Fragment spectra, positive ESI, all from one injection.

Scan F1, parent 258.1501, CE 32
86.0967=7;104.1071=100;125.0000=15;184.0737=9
By mass alone: 104.1071 C5H14NO+, 86.0967 C5H12N+. RT 39 s.

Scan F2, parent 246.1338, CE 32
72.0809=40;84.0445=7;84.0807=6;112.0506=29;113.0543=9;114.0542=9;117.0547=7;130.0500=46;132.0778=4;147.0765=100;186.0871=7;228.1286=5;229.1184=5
Tentative composition C11H20NO5+. This spectrum alone may not be enough to confirm it. The spectrum may be mixed. RT 56 s.

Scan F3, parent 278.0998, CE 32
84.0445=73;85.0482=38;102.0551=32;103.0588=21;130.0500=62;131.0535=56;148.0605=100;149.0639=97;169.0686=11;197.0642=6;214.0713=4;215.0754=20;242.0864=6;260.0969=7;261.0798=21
By mass alone: 148.0605 C5H10NO4+, 130.0500 C5H8NO3+, 102.0551 C4H8NO2+, 84.0445 C4H6NO+. The spectrum may be mixed. RT 56 s.

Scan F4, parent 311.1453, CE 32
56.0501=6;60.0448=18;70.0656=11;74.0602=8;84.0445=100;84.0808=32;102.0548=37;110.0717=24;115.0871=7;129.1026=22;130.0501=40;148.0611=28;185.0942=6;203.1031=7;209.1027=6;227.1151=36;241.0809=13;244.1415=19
By mass alone: 130.0501 C5H8NO3+, 129.1026 C6H13N2O+, 115.0871 C5H11N2O+, 110.0717 C5H8N3+, 102.0548 C4H8NO2+, 84.0808 C5H10N+, 84.0445 C4H6NO+, 74.0602 C3H8NO+, 70.0656 C4H8N+, 60.0448 C2H6NO+, 56.0501 C3H6N+. RT 60 s.

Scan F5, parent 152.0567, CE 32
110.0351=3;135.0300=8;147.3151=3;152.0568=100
Composition C5H6N5O+; not identified further. RT 61 s.
Peak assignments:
110.0351 C4H4N3O+ loss of CH2N2
135.0300 C5H3N4O+ loss of NH3
152.0568 precursor

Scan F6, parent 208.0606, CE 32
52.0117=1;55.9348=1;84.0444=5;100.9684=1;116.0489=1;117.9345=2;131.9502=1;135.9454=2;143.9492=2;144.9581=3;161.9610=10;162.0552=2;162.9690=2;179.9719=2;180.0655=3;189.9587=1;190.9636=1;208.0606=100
Composition C10H10NO4+; not identified further. This scan alone may not settle the call. RT 65 s.

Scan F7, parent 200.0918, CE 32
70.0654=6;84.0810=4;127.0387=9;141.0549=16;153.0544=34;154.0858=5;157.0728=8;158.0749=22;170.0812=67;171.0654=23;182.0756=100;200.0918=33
Composition C9H14NO4+; not identified further. RT 68 s.
Peak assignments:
70.0654 C4H8N+ loss of C5H6O4
84.0810 C5H10N+ loss of C4H4O4
127.0387 C6H7O3+ loss of C3H7NO
141.0549 C7H9O3+ loss of C2H5NO
153.0544 C8H9O3+ loss of CH5NO
154.0858 C8H12NO2+ loss of CH2O2
170.0812 C8H12NO3+ loss of CH2O
171.0654 C8H11O4+ loss of CH3N
200.0918 precursor

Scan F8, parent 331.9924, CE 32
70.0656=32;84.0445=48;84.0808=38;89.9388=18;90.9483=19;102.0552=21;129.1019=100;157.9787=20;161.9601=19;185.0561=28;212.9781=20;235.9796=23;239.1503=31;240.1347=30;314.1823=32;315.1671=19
By mass alone: 102.0552 C4H8NO2+, 84.0808 C5H10N+, 84.0445 C4H6NO+, 70.0656 C4H8N+. RT 72 s.

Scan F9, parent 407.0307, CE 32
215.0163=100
Ranked ion formulas (unconfirmed): C14H16ClN2O8S+ 0.43. The spectrum may be mixed. RT 74 s.

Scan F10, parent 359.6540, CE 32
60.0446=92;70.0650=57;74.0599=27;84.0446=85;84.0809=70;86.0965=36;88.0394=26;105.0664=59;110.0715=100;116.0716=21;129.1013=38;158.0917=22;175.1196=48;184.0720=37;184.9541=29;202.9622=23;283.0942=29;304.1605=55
By mass alone: 110.0715 C5H8N3+, 105.0664 C3H9N2O2+, 88.0394 C3H6NO2+, 86.0965 C5H12N+, 84.0809 C5H10N+, 84.0446 C4H6NO+, 74.0599 C3H8NO+, 70.0650 C4H8N+, 60.0446 C2H6NO+. RT 76 s.

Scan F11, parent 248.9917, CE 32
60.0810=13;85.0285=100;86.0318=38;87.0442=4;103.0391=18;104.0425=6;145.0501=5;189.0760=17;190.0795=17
By mass alone: 85.0285 C4H5O2+. The spectrum may be mixed. RT 79 s.

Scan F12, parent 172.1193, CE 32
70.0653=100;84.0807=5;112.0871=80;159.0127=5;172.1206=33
Likely formula C6H13N5O ([M+H]+, ion C6H14N5O+). RT 86 s.
Peak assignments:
70.0653 C4H8N+ loss of C2H6N4O
112.0871 C5H10N3+ loss of CH4N2O
172.1206 precursor

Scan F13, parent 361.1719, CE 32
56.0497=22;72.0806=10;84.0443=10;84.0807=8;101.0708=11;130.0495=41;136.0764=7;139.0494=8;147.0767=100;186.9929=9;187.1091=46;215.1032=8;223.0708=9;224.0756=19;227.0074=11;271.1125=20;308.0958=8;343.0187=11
[M+H]+ of C14H24N4O7; a weak lead is Asp-Val-Gln, CC(C)C(NC(=O)C(N)CC(=O)O)C(=O)NC(CCC(N)=O)C(=O)O or something close to it. Class: Polypeptides. RT 91 s.
Ranked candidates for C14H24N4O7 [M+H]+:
Asp-Val-Gln, CC(C)C(NC(=O)C(N)CC(=O)O)C(=O)NC(CCC(N)=O)C(=O)O: 40%
something else: 60%
Peak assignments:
56.0497 C3H6N+
72.0806 C4H10N+
84.0443 C4H6NO+
84.0807 C5H10N+
101.0708 C4H9N2O+
130.0495 C5H8NO3+
136.0764 C8H10NO+
139.0494 C6H7N2O2+
147.0767 C5H11N2O3+
215.1032 C9H15N2O4+ loss of C5H10N2O3

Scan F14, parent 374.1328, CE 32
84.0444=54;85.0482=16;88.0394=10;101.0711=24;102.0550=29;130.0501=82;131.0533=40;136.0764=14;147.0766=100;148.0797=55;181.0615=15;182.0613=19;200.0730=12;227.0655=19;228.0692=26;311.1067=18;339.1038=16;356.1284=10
By mass alone: 147.0766 C5H11N2O3+, 136.0764 C8H10NO+, 130.0501 C5H8NO3+, 102.0550 C4H8NO2+, 101.0711 C4H9N2O+, 88.0394 C3H6NO2+, 84.0444 C4H6NO+. The spectrum may be mixed. RT 100 s.

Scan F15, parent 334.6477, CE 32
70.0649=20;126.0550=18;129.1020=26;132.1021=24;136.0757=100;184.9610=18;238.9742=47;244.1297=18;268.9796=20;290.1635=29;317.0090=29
By mass alone: 132.1021 C6H14NO2+, 129.1020 C6H13N2O+, 126.0550 C6H8NO2+, 70.0649 C4H8N+. RT 104 s.

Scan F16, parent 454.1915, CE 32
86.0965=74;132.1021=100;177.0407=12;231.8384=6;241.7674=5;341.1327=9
By mass alone: 132.1021 C6H14NO2+, 86.0965 C5H12N+. The spectrum may be mixed. RT 110 s.

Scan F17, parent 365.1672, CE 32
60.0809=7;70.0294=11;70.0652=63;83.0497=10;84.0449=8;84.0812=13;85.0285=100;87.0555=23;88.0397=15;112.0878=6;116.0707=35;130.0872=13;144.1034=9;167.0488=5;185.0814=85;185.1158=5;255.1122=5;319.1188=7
By mass alone: 116.0707 C5H10NO2+, 88.0397 C3H6NO2+, 87.0555 C3H7N2O+, 85.0285 C4H5O2+, 84.0812 C5H10N+, 84.0449 C4H6NO+, 83.0497 C5H7O+, 70.0652 C4H8N+, 60.0809 C3H10N+. The spectrum may be mixed. RT 121 s.

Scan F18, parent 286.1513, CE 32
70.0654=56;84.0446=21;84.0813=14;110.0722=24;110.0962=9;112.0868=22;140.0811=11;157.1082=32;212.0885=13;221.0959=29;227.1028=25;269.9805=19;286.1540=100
Mass differences fit C5H7NO3 to 157.1082. By mass alone: 157.1082 C6H13N4O+, 112.0868 C5H10N3+, 110.0962 C7H12N+, 84.0813 C5H10N+, 84.0446 C4H6NO+, 70.0654 C4H8N+. The spectrum may be mixed. RT 127 s.

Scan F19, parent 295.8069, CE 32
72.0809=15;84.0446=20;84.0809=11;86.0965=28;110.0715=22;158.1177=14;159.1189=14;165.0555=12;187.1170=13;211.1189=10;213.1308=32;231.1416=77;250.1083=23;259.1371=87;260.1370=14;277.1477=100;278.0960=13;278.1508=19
By mass alone: 86.0965 C5H12N+, 84.0809 C5H10N+, 84.0446 C4H6NO+, 72.0809 C4H10N+. The spectrum may be mixed. RT 130 s.

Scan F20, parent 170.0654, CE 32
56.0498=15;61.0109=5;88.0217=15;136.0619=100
By mass alone: 56.0498 C3H6N+. RT 130 s.

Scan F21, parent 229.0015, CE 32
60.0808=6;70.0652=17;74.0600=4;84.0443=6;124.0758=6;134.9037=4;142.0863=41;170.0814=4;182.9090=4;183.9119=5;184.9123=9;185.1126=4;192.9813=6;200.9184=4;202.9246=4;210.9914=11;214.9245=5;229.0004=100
Likely inorganic or metal-containing ion. This scan alone may not settle the call. The spectrum may be mixed. RT 139 s.

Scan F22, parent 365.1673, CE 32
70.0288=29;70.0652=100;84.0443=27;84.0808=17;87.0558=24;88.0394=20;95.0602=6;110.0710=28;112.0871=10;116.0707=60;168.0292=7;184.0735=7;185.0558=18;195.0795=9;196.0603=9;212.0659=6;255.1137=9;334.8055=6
By mass alone: 116.0707 C5H10NO2+, 112.0871 C5H10N3+, 110.0710 C5H8N3+, 95.0602 C5H7N2+, 88.0394 C3H6NO2+, 87.0558 C3H7N2O+, 84.0808 C5H10N+, 84.0443 C4H6NO+, 70.0652 C4H8N+, 70.0288 C3H4NO+. The spectrum may be mixed. RT 160 s.

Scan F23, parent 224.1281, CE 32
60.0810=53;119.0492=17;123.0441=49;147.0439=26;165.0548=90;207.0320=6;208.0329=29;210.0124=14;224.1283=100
Likely tyrosine betaine, C[N+](C)(C)C(Cc1ccc(O)cc1)C(=O)O (C12H18NO3, [M]+). The spectrum may be mixed. RT 160 s.
Ranked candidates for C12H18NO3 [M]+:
tyrosine betaine, C[N+](C)(C)C(Cc1ccc(O)cc1)C(=O)O: 73%
something else: 27%
Peak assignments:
60.0810 C3H10N+ protonated trimethylamine
119.0492 C8H7O+ loss of C4H11NO2
123.0441 C7H7O2+ loss of C5H11NO
147.0439 C9H7O2+ loss of C3H11NO
165.0548 C9H9O3+ from *C(Cc1ccc(O)cc1)C(=O)O
224.1283 precursor

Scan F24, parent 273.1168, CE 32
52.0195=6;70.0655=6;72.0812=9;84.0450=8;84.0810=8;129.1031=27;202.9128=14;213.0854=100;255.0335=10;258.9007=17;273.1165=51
By mass alone: 84.0450 C4H6NO+, 72.0812 C4H10N+, 70.0655 C4H8N+. RT 161 s.

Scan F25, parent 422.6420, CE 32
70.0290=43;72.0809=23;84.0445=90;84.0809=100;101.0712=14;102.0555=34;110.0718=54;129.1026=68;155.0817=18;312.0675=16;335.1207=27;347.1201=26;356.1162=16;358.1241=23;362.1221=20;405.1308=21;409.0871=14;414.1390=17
By mass alone: 155.0817 C7H11N2O2+, 129.1026 C6H13N2O+, 102.0555 C4H8NO2+, 101.0712 C4H9N2O+, 84.0809 C5H10N+, 84.0445 C4H6NO+, 72.0809 C4H10N+, 70.0290 C3H4NO+. RT 164 s.

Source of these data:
Mass spectrometer: Thermo Q Exactive HF-X Orbitrap
Preparation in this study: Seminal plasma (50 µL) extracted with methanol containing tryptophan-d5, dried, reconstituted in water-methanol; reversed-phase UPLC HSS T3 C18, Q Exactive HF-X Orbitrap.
Run type: pooled QC
Sample: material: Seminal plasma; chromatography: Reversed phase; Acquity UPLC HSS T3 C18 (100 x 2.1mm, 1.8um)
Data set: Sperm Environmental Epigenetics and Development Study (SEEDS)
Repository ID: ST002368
